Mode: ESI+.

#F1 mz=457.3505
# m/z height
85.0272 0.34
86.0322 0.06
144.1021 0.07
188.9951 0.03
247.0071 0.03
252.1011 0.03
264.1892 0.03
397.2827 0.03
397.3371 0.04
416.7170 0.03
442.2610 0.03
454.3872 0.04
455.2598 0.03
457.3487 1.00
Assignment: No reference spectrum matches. Formula: undetermined. Small ions: 144.1021 C7H14NO2+, 85.0272 C4H5O2+. Retention time: 621 s.

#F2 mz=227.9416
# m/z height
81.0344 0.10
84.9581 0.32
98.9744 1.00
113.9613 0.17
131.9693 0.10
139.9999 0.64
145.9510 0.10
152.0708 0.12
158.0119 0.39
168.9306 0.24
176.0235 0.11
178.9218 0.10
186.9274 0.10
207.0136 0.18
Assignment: Reads as inorganic or metal-containing ion. Retention time: 899 s.

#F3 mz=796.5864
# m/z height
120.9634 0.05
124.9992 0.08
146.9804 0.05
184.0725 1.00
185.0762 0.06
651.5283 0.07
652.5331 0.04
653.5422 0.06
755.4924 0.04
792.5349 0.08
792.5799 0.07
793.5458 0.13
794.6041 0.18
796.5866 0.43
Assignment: Likely formula C45H82NO8P ([M+H]+, ion C45H83NO8P+). Retention time: 778 s.
Assigned peaks: 796.5866 precursor; 184.0725 C5H15NO4P+; 124.9992 C2H6O4P+

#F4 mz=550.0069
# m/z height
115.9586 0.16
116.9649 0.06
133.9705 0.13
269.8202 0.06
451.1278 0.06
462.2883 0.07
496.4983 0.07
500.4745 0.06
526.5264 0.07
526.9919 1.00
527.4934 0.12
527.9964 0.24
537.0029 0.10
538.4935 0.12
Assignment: Reads as inorganic or metal-containing ion. Retention time: 854 s.

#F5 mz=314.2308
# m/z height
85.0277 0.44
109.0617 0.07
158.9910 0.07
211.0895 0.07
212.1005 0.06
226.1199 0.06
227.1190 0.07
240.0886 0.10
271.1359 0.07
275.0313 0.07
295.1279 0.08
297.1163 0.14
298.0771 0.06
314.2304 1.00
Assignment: Ion formula C17H32NO4+; adduct and structure open. A better scan would help confirm this. Retention time: 361 s.

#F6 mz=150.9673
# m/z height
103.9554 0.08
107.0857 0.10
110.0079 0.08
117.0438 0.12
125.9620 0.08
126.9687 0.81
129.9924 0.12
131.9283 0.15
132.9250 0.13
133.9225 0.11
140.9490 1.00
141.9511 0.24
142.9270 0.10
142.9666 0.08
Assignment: Reads as inorganic or metal-containing ion. Retention time: 847 s.

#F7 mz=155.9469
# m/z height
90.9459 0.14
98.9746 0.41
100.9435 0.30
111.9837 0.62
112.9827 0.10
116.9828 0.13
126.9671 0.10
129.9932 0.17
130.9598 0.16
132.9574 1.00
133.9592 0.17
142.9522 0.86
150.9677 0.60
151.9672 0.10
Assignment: Reads as inorganic or metal-containing ion. Retention time: 901 s.

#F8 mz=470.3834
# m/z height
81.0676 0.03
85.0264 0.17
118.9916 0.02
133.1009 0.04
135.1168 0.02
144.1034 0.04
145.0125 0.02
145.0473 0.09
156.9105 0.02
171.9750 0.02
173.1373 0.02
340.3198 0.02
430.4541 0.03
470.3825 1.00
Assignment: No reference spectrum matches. Formula: undetermined. Small ions: 135.1168 C10H15+, 133.1009 C10H13+. Retention time: 533 s.

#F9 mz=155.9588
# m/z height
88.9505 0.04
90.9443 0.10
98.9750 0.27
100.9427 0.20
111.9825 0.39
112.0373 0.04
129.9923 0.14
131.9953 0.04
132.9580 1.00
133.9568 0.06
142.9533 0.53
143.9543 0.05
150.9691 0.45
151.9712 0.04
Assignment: Reads as inorganic or metal-containing ion. Retention time: 899 s.

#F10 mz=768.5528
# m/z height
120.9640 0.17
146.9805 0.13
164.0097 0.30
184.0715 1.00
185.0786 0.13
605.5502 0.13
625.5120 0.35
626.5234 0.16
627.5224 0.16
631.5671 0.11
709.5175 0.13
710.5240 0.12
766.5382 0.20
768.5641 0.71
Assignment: Best ion formula, uncertain: C43H79NO8P+. Likely class: Glycerophospholipids. Retention time: 715 s.
Assigned peaks: 710.5240 C41H75O7P+•; 709.5175 C41H74O7P+ loss of C2H5NO; 626.5234 C37H73NO4P+ loss of C6H6O4; 184.0715 C5H15NO4P+; 164.0097 C4H7NO4P+

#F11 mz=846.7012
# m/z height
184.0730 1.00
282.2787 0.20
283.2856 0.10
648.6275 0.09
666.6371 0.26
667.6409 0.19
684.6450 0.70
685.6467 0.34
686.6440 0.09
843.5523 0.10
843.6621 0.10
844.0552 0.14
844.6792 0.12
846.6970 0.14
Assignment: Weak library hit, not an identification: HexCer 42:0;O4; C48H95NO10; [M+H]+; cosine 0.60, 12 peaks. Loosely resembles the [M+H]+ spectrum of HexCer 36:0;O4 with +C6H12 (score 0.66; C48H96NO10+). Formula: undetermined. Losses from the precursor: C6H10O5 to 684.6450, C6H12O6 to 666.6371. Retention time: 711 s.

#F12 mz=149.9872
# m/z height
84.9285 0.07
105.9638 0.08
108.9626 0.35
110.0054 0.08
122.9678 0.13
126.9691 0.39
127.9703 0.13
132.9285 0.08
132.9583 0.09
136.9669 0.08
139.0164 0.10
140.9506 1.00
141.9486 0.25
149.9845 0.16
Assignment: Reads as inorganic or metal-containing ion. Retention time: 823 s.

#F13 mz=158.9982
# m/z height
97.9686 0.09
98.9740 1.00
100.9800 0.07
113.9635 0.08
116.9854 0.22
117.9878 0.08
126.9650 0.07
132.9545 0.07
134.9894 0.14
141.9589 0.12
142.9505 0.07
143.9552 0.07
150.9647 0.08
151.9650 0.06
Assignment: Reads as inorganic or metal-containing ion. Retention time: 901 s.

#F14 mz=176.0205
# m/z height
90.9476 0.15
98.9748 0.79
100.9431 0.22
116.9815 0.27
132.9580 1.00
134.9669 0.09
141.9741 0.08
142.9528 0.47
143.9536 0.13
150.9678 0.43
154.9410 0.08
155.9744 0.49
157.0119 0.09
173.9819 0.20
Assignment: Reads as inorganic or metal-containing ion. Retention time: 900 s.

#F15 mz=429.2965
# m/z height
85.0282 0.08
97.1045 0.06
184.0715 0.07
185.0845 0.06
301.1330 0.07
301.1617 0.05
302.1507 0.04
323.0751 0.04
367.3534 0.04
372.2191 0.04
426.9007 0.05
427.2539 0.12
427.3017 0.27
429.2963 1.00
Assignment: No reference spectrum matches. Formula: undetermined. Small ions: 85.0282 C4H5O2+. Retention time: 629 s.

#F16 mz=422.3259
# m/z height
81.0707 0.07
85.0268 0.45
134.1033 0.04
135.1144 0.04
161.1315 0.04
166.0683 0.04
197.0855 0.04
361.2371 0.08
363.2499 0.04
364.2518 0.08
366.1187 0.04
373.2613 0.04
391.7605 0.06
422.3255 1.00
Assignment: Best ion formula, uncertain: C25H44NO4+. Retention time: 501 s.

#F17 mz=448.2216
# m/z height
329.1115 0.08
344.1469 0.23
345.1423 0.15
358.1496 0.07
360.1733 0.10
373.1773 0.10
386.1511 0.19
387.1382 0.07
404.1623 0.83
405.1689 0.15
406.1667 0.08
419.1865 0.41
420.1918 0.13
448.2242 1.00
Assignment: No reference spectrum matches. Formula: undetermined. Retention time: 564 s.

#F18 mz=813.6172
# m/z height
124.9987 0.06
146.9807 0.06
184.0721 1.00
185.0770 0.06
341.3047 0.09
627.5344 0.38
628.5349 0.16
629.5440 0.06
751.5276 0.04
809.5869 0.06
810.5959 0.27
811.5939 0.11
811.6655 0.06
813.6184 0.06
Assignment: Probably PC 38:3, C46H86NO8P, as [M+H]+. What was isolated is the M+1 isotope of that ion. Retention time: 765 s.

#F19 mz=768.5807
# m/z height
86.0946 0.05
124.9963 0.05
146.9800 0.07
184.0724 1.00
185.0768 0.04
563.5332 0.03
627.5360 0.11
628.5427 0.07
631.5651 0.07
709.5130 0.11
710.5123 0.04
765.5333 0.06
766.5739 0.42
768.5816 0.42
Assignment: Best ion formula, uncertain: C44H81NO7P+. What was isolated is the M+2 isotope of that ion. Retention time: 769 s.

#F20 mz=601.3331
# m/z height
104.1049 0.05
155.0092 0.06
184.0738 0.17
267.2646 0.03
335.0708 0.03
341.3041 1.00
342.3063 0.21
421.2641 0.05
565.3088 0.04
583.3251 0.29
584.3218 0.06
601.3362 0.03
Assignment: Tentatively the lipid LPI 18:0 (C27H53O12P, [M+H]+). A better scan would help confirm this. Retention time: 564 s.
Assigned peaks: 601.3362 precursor; 565.3088 C27H50O10P+ loss of 2 H2O; 341.3041 C21H41O3+; 155.0092 C3H8O5P+

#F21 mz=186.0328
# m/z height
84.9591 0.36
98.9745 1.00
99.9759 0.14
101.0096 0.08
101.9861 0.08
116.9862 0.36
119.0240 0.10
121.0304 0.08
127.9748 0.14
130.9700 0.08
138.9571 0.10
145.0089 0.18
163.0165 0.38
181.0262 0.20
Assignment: Reads as inorganic or metal-containing ion. Retention time: 898 s.

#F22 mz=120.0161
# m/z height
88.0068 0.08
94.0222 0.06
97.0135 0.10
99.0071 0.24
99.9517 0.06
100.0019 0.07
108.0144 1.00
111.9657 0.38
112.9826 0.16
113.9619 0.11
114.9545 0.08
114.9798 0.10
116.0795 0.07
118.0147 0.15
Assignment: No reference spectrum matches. Formula: undetermined. Retention time: 827 s.

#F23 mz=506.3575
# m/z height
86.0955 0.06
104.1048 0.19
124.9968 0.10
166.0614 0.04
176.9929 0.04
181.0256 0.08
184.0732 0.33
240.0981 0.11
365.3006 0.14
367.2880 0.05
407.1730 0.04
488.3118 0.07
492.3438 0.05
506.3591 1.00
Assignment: Likely formula C26H52NO6P ([M+H]+, ion C26H53NO6P+). Retention time: 533 s.

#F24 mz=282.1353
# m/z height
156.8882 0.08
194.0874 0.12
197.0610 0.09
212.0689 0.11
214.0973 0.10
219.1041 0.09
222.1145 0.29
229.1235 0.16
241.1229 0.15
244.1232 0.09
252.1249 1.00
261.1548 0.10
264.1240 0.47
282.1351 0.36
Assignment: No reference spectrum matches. Ranked ion formulas (unconfirmed): C14H21ClN3O+ 0.16. Losses from the precursor: H2O to 264.1240, CH2O to 252.1249, C2H4O2 to 222.1145. Retention time: 611 s.

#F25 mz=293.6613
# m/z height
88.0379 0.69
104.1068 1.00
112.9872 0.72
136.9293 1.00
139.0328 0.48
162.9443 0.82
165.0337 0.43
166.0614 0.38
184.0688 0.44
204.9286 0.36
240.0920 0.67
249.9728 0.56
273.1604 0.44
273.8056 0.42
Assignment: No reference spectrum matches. Formula: undetermined. Small ions: 88.0379 C3H6NO2+. Retention time: 533 s.

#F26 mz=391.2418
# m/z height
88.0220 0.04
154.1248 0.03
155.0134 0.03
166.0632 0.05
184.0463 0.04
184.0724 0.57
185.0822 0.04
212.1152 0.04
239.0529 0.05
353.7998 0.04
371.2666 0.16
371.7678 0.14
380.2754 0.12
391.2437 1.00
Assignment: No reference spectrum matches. Formula: undetermined. Retention time: 568 s.

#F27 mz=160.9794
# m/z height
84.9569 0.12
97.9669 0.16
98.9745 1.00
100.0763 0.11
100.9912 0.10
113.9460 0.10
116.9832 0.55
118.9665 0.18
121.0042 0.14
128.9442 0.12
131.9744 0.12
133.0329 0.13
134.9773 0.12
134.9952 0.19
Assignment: Reads as inorganic or metal-containing ion. Retention time: 899 s.

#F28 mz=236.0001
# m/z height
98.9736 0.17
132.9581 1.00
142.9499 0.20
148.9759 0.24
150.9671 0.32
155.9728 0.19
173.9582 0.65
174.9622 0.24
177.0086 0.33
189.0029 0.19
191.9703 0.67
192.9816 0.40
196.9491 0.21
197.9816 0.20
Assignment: Reads as inorganic or metal-containing ion. Retention time: 898 s.

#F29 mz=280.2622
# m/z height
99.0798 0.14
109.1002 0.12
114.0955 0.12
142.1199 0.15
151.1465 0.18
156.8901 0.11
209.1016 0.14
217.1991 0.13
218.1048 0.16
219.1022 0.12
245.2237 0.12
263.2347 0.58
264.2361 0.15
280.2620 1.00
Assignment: Ion formula C18H34NO+; adduct and structure open. Retention time: 587 s.

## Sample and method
Species: Mus musculus
MS platform: maXis
Data set: CalTech murine model autism study
